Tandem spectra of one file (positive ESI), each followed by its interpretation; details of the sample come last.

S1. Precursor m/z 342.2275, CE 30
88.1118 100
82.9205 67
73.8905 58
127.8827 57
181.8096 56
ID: Ion formula probably C18H32NO5+. Another ion of the same compound would help confirm this. Some main peaks are unassigned, so the spectrum may be mixed. The spectrum may be mixed. tR 635 s.

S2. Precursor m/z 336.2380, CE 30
123.0804 100 C8H11O+
101.0598 88 C5H9O2+
115.0754 69 C6H11O2+
275.0081 63
204.0533 53
168.1906 51
309.2134 51
62.8926 50
ID: Ion formula probably C16H34NO6+. Another ion of the same compound would help confirm this. The spectrum may be mixed. tR 648 s.

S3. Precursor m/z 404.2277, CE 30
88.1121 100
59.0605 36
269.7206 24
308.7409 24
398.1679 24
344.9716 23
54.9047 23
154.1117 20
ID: Low-mass fragments fit 88.1121 C5H14N+, 59.0605 C2H7N2+. The spectrum may be mixed. tR 651 s.

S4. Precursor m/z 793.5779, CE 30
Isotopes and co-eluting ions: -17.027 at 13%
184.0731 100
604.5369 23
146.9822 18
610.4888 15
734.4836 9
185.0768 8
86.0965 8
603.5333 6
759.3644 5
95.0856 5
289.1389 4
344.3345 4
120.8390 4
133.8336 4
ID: Low-mass fragments fit 95.0856 C7H11+, 86.0965 C5H12N+. tR 651 s.

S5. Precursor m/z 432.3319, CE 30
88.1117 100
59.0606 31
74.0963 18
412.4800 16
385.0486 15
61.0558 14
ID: Low-mass fragments fit 88.1117 C5H14N+, 74.0963 C4H12N+, 59.0606 C2H7N2+. The spectrum may be mixed. tR 673 s.

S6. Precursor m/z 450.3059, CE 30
88.1121 100 C5H14N+
97.0642 78 C6H9O+
349.0390 43
129.1329 42
ID: Ion formula probably C22H44NO8+. Possibly formed in the source. The spectrum may be mixed. tR 677 s.

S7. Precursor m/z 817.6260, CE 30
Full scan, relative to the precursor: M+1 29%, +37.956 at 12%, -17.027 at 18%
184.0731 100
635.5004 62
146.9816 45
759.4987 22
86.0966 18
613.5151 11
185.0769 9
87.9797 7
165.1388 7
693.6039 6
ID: Low-mass fragments fit 165.1388 C10H17N2+, 86.0966 C5H12N+. tR 677 s.

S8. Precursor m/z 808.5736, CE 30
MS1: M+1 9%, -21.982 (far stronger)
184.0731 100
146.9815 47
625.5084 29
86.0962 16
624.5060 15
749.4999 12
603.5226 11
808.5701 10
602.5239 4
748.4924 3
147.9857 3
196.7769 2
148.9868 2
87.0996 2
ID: Neutral losses: C3H9N to 749.4999. Low-mass fragments fit 86.0962 C5H12N+. tR 680 s.

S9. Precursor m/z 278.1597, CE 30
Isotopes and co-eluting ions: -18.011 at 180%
149.0236 100 C8H5O3+
115.0751 43 C6H11O2+
97.0649 43 C6H9O+
173.9161 24
149.0104 22
ID: Ion formula probably C12H24NO6+. This spectrum alone may not be enough to confirm it. tR 682 s.

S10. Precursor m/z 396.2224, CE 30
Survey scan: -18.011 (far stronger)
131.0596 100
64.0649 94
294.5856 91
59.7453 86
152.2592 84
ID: Ion formula probably C17H34NO9+. Another ion of the same compound would help confirm this. Some main peaks are unassigned, so the spectrum may be mixed. tR 682 s.

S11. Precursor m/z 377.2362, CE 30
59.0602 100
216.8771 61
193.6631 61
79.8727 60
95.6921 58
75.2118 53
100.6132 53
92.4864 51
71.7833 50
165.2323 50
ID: Ion formula probably C18H34NO7+. What was isolated is the M+1 isotope of that ion. The spectrum may be mixed. tR 694 s.

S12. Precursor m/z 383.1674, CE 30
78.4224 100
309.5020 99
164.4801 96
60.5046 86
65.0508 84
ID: Ion formula probably C17H28NaO8+. Another ion of the same compound would help confirm this. Some main peaks are unassigned, so the spectrum may be mixed. The spectrum may be mixed. tR 700 s.

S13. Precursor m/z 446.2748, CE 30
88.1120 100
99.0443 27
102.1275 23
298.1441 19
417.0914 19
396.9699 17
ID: Low-mass fragments fit 102.1275 C6H16N+, 99.0443 C5H7O2+, 88.1120 C5H14N+. The spectrum may be mixed. tR 703 s.

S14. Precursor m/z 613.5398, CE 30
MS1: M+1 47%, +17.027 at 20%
113.0593 100 C6H9O2+
173.0811 35 C8H13O4+
83.0491 26 C5H7O+
536.0844 14
95.0490 13 C6H7O+
89.0600 13
606.5925 12
225.9300 12
445.9175 12
372.0757 12
156.1176 11
315.1792 11
ID: C37H73O6+; most likely C37H72O6 as [M+H]+. No structure assigned. tR 711 s.
Chance of each structure for C37H72O6 [M+H]+: CC(=O)OC1CC(O)C(OC(C)CCCCCCCCCCCCCCCCCCCCCCCCCC(C)O)OC1C (in silico), p=0.10 | not listed, p=0.90

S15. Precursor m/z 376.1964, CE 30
88.1118 100
99.0443 71 C5H7O2+
113.0589 47 C6H9O2+
90.9051 42
173.8276 40
259.2910 38
74.0966 36
ID: Ion formula probably C17H30NO8+. This spectrum alone may not be enough to confirm it. The spectrum may be mixed. tR 727 s.

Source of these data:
Organism: Caenorhabditis elegans
Acquired on: Thermo Orbitrap ID-X Tribrid
Study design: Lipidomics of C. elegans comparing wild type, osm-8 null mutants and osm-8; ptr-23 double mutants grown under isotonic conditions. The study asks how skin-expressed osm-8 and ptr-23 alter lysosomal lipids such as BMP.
Genotype: osm-8(dr170) mutant
Material: whole worms (day 1 adults)
Method: positive mode lipidomics, C18
Time: day 1 adult
Medium: NGM plates with OP50, 51 mM NaCl
Study: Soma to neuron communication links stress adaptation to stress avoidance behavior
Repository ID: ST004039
